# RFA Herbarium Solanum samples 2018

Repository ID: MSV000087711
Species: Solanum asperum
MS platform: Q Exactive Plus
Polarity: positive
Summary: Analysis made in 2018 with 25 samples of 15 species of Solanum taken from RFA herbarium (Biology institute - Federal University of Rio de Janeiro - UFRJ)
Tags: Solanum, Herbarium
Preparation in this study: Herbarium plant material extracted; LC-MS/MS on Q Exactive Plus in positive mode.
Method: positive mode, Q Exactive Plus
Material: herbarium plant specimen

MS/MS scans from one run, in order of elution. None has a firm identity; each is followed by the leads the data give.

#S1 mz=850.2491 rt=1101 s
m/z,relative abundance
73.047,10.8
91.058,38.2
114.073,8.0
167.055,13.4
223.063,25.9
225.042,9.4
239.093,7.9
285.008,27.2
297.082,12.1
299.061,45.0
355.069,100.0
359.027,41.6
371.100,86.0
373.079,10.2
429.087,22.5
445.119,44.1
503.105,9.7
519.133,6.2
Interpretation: Likely siloxane background ion.

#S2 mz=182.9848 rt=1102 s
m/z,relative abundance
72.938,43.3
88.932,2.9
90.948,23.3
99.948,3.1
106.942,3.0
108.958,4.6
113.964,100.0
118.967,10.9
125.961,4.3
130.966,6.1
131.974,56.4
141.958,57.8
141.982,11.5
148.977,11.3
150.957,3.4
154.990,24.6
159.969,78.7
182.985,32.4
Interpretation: Likely inorganic or metal-containing ion.

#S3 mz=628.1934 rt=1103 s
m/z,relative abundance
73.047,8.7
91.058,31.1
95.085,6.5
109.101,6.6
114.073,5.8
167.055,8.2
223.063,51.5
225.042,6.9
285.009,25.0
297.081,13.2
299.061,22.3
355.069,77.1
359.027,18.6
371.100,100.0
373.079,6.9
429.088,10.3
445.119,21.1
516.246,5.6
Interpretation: Likely siloxane background ion.

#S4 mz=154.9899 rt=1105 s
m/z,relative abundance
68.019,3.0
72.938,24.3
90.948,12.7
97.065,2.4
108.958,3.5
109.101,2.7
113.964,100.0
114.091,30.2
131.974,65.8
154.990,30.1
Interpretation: Likely inorganic or metal-containing ion.

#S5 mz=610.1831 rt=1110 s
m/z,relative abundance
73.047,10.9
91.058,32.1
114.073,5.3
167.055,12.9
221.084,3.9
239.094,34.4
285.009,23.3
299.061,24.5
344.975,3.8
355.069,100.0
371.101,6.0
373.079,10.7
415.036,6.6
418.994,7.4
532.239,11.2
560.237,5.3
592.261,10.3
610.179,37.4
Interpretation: Likely siloxane background ion.

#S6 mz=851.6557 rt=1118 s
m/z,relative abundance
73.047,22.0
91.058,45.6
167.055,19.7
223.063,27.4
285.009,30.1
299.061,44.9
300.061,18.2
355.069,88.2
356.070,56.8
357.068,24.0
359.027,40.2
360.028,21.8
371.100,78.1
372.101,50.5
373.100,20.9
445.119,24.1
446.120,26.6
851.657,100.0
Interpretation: Best ion formula, uncertain: C48H92NaO10+. Another ion of the same compound would help confirm this.

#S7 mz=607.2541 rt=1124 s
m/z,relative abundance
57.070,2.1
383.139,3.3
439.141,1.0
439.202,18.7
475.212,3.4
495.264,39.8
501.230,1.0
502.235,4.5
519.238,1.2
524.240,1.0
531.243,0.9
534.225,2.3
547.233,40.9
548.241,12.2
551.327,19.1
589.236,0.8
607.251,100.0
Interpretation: Likely formula C35H34N4O6 ([M+H]+, ion C35H35N4O6+).
Peak assignments: 57.070: C4H9+; 383.139: C24H19N2O3+; 439.202: C28H27N2O3+; 475.212: C30H27N4O2+; 495.264: C32H35N2O3+; 547.233: C33H31N4O4+; 548.241: C33H32N4O4+•; 607.251: C35H35N4O6+ (precursor)
Structure candidates for C35H34N4O6 [M+H]+, most likely first: Harderoporphyrin, C=CC1=C(C)C2=CC3=NC(=CC4=NC(=CC5=NC(=CC1=N2)C(C)=C5CCC(=O)O)C(C)=C4CCC(=O)O)C(CCC(=O)O)=C3C, p=43%; none of these, p=57%

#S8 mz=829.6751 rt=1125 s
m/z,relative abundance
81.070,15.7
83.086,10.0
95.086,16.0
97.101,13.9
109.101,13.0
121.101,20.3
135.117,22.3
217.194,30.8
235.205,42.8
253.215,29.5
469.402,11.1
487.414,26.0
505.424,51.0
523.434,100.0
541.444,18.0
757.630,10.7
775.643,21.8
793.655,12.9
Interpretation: Likely formula C48H92O10 ([M+H]+, ion C48H93O10+).
Peak assignments: 81.070: C6H9+; 83.086: C6H11+; 95.086: C7H11+; 97.101: C7H13+; 109.101: C8H13+; 121.101: C9H13+; 135.117: C10H15+; 217.194: C16H25+; 235.205: C16H27O+; 253.215: C16H29O2+; 523.434: C32H59O5+; 541.444: C32H61O6+; 775.643: C48H87O7+; 793.655: C48H89O8+

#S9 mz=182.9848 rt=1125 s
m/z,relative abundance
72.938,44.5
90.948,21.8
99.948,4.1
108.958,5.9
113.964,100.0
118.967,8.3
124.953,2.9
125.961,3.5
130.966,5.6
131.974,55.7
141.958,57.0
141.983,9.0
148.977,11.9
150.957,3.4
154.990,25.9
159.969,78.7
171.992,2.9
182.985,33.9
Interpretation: Likely inorganic or metal-containing ion.

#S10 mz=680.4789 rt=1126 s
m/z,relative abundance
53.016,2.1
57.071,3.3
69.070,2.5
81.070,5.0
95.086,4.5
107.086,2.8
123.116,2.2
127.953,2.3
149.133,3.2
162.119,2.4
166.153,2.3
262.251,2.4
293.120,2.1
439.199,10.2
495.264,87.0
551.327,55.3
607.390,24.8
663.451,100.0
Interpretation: [M+NH4]+ of C42H63O4P, probably Tris(2,4-di-tert-butylphenyl)phosphate, CC(C)(C)c1ccc(OP(=O)(Oc2ccc(C(C)(C)C)cc2C(C)(C)C)Oc2ccc(C(C)(C)C)cc2C(C)(C)C)c(C(C)(C)C)c1. Likely class: Organic phosphoric acids and derivatives.
Peak assignments: 81.070: C6H9+; 95.086: C7H11+; 495.264: C30H40O4P+; 551.327: C34H48O4P+; 607.390: C38H56O4P+; 663.451: C42H64O4P+
Structure candidates for C42H63O4P [M+NH4]+, most likely first: Tris(2,4-di-tert-butylphenyl)phosphate, CC(C)(C)c1ccc(OP(=O)(Oc2ccc(C(C)(C)C)cc2C(C)(C)C)Oc2ccc(C(C)(C)C)cc2C(C)(C)C)c(C(C)(C)C)c1, p=71%; tris(3,5-ditert-butylphenyl) phosphate, CC(C)(C)c1cc(OP(=O)(Oc2cc(C(C)(C)C)cc(C(C)(C)C)c2)Oc2cc(C(C)(C)C)cc(C(C)(C)C)c2)cc(C(C)(C)C)c1, p=4%; none of these, p=25%

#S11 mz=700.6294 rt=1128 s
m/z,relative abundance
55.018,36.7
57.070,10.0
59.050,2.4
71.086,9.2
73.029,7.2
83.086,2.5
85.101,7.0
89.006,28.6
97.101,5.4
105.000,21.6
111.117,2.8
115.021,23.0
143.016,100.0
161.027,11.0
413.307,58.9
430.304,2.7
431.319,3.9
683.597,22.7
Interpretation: By mass alone: 97.101 C7H13+, 85.101 C6H13+, 73.029 C3H5O2+.

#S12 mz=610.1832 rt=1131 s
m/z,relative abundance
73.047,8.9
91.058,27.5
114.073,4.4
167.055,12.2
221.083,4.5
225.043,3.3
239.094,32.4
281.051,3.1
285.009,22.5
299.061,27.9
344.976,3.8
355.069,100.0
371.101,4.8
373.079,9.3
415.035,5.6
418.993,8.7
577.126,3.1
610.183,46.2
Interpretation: Likely siloxane background ion.

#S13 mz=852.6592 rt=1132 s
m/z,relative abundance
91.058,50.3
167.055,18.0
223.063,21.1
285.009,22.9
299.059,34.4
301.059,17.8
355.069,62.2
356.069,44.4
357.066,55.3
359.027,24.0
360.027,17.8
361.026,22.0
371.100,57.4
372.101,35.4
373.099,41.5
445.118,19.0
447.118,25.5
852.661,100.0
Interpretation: Unknown.

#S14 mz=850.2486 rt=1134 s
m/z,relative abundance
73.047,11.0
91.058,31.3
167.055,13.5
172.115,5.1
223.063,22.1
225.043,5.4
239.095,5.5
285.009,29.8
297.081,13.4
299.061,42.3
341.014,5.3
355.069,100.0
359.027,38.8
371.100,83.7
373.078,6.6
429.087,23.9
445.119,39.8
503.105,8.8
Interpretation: Likely siloxane background ion.

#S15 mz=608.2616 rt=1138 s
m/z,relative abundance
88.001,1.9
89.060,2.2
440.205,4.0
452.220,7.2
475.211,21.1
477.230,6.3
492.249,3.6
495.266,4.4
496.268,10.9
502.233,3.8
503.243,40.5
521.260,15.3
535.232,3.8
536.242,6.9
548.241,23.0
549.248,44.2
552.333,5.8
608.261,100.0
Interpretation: Precursor loses C2H4O2 to 548.241. By mass alone: 89.060 C4H9O2+.

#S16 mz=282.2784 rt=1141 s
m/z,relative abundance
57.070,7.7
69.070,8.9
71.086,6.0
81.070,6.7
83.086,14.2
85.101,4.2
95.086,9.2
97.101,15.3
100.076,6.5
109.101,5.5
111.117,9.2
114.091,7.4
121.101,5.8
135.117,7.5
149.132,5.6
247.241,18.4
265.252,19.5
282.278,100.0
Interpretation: A weak lead: FA 18:1 amide, C18H35NO, [M+H]+.
Peak assignments: 57.070: C4H9+; 69.070: C5H9+; 71.086: C5H11+; 81.070: C6H9+; 83.086: C6H11+; 85.101: C6H13+; 95.086: C7H11+; 97.101: C7H13+; 100.076: C5H10NO+; 109.101: C8H13+; 111.117: C8H15+; 114.091: C6H12NO+; 121.101: C9H13+; 135.117: C10H15+; 149.132: C11H17+; 247.241: C18H31+; 265.252: C18H33O+; 282.278: C18H36NO+ (precursor)

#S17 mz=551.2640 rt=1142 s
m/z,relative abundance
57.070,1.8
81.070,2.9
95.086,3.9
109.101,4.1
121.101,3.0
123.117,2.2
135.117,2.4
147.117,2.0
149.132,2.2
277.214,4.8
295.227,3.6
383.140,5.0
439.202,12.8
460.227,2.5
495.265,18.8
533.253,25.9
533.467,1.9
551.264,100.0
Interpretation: Best ion formula, uncertain: C33H35N4O4+.
Peak assignments: 57.070: C4H9+; 81.070: C6H9+; 95.086: C7H11+; 109.101: C8H13+; 121.101: C9H13+; 123.117: C9H15+; 135.117: C10H15+; 147.117: C11H15+; 149.132: C11H17+; 439.202: C28H27N2O3+; 460.227: C32H30NO2+; 495.265: C32H35N2O3+; 533.253: C33H33N4O3+; 551.264: C33H35N4O4+ (precursor)
Structure candidates for C33H34N4O4 [M+H]+, most likely first: C=Cc1c(C)c2cc3nc(c(C)c4[nH]c(cc5nc(cc1[nH]2)C(C)=C5CC)c(C)c4C(=O)O)C(CCC(=O)O)=C3C, p=16%; none of these, p=84%

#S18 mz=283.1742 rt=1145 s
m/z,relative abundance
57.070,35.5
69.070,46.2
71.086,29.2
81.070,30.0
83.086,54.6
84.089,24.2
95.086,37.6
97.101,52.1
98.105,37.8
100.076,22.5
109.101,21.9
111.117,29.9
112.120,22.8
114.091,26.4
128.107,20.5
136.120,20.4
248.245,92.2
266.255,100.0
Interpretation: The ion is C12H27O7+. A better scan would help confirm this.

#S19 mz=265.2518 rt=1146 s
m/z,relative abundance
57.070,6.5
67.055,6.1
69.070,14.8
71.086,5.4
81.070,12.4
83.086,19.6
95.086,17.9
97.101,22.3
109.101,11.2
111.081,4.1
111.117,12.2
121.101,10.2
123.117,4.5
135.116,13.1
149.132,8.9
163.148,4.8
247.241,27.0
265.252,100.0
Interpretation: The ion is C18H33O+. Likely class: Fatty Acyls.
Peak assignments: 57.070: C4H9+; 67.055: C5H7+; 69.070: C5H9+; 71.086: C5H11+; 81.070: C6H9+; 83.086: C6H11+; 95.086: C7H11+; 97.101: C7H13+; 109.101: C8H13+; 111.081: C7H11O+; 111.117: C8H15+; 121.101: C9H13+; 123.117: C9H15+; 135.116: C10H15+; 149.132: C11H17+; 163.148: C12H19+; 247.241: C18H31+; 265.252: C18H33O+ (precursor)

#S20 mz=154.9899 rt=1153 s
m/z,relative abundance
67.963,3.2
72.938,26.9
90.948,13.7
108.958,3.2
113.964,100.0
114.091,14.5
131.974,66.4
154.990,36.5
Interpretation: Likely inorganic or metal-containing ion.

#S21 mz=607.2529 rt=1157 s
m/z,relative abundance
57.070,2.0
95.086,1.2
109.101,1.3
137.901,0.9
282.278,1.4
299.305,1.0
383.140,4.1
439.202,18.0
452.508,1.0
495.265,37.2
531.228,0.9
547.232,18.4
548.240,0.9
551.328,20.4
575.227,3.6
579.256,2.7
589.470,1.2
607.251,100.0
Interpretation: Likely formula C35H34N4O6 ([M+H]+, ion C35H35N4O6+). Likely class: Tetrapyrroles and derivatives.
Peak assignments: 57.070: C4H9+; 439.202: C31H25N3+•; 495.265: C32H35N2O3+; 547.232: C33H31N4O4+; 575.227: C34H31N4O5+; 607.251: C35H35N4O6+ (precursor)
Structure candidates for C35H34N4O6 [M+H]+, most likely first: Harderoporphyrin, C=CC1=C(C)C2=CC3=NC(=CC4=NC(=CC5=NC(=CC1=N2)C(C)=C5CCC(=O)O)C(C)=C4CCC(=O)O)C(CCC(=O)O)=C3C, p=43%; none of these, p=57%

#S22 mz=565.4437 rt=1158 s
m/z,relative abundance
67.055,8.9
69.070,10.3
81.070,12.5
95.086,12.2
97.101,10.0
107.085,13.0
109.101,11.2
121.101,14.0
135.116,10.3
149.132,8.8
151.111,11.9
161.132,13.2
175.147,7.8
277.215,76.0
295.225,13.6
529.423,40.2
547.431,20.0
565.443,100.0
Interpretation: Best ion formula, uncertain: C32H62NaO6+. Another ion of the same compound would help confirm this.
Peak assignments: 67.055: C5H7+; 69.070: C5H9+; 81.070: C6H9+; 95.086: C7H11+; 97.101: C7H13+; 107.085: C8H11+; 109.101: C8H13+; 121.101: C9H13+; 135.116: C10H15+; 149.132: C11H17+; 151.111: C10H15O+; 161.132: C12H17+; 175.147: C13H19+; 277.215: C18H29O2+; 295.225: C18H31O3+; 547.431: C32H60NaO5+; 565.443: C32H62NaO6+ (precursor)

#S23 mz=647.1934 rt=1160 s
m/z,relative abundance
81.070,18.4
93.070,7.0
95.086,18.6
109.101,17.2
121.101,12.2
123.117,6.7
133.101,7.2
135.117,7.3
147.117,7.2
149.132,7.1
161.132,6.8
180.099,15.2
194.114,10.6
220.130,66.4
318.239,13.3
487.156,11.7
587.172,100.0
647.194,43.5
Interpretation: Best ion formula, uncertain: C29H36NaO15+.
Peak assignments: 81.070: C6H9+; 93.070: C7H9+; 95.086: C7H11+; 109.101: C8H13+; 121.101: C9H13+; 123.117: C9H15+; 133.101: C10H13+; 135.117: C10H15+; 147.117: C11H15+; 149.132: C11H17+; 161.132: C12H17+; 487.156: C23H28NaO10+; 587.172: C27H32NaO13+; 647.194: C29H36NaO15+ (precursor)

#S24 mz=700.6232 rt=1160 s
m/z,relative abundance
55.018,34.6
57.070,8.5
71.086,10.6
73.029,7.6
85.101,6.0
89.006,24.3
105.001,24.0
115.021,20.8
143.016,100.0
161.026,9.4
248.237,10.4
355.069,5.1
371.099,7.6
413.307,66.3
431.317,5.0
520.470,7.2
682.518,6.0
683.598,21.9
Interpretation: Best ion formula, uncertain: C42H86NO4S+.
Peak assignments: 55.018: C3H3O+; 57.070: C4H9+; 71.086: C5H11+; 73.029: C3H5O2+; 85.101: C6H13+; 89.006: C3H5OS+; 105.001: C3H5O2S+; 115.021: C5H7OS+; 143.016: C6H7O2S+; 161.026: C6H9O3S+; 248.237: C17H30N+; 431.317: C24H47O4S+; 683.598: C42H83O4S+
Structure candidates for C42H82O4S [M+NH4]+, most likely first: octadecyl 3-(3-octadecoxy-3-oxopropyl)sulfanylpropanoate, CCCCCCCCCCCCCCCCCCOC(=O)CCSCCC(=O)OCCCCCCCCCCCCCCCCCC, p=30%; CC(C)CCCCCCCCCCCCCCCOC(=O)CCSCCC(=O)OCCCCCCCCCCCCCCCC(C)C, p=12%; CCCCCCCCC(CCCCCCCC)COC(=O)CCSCCC(=O)OCC(CCCCCCCC)CCCCCCCC, p=6%; none of these, p=52%

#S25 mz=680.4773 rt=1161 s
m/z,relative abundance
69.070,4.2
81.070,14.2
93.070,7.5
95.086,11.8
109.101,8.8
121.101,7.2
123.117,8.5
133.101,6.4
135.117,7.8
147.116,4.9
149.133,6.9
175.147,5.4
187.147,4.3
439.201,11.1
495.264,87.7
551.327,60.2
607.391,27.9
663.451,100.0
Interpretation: The ion is C42H67NO4P+. Likely class: Organic phosphoric acids and derivatives.
Peak assignments: 69.070: C5H9+; 81.070: C6H9+; 93.070: C7H9+; 95.086: C7H11+; 109.101: C8H13+; 121.101: C9H13+; 123.117: C9H15+; 133.101: C10H13+; 135.117: C10H15+; 147.116: C11H15+; 149.133: C11H17+; 175.147: C13H19+; 187.147: C14H19+; 495.264: C30H40O4P+; 551.327: C34H48O4P+; 607.391: C38H56O4P+
